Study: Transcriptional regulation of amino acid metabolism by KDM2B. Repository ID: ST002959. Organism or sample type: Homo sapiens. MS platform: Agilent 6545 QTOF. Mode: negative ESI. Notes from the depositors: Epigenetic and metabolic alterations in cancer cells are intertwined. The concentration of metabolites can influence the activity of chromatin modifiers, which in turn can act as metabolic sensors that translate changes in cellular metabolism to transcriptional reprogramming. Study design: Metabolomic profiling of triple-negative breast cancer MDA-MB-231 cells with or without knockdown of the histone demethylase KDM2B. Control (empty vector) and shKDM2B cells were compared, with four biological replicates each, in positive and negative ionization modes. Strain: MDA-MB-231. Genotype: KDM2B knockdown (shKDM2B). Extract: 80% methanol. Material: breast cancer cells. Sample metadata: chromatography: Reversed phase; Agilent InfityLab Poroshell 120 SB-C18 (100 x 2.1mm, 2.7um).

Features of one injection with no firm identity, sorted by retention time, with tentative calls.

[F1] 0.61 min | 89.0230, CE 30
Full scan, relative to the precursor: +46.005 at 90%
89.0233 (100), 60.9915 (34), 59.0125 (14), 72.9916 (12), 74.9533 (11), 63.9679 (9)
Losses from the precursor: C2H4 to 60.9915, CH2O to 59.0125. Formula: undetermined. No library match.

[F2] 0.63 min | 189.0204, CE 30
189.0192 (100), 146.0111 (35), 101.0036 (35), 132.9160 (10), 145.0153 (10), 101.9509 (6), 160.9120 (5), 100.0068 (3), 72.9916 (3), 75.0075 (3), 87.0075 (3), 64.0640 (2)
Formula: undetermined. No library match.

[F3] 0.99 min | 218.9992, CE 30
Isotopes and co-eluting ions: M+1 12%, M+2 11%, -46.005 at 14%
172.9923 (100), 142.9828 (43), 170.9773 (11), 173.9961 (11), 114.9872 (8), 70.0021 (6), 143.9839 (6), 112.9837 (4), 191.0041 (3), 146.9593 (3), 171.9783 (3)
Losses from the precursor: CH2O2 to 172.9923. Ranked ion formulas (unconfirmed): C6H8N2O3PS- (score 0.09, explains 66%). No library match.
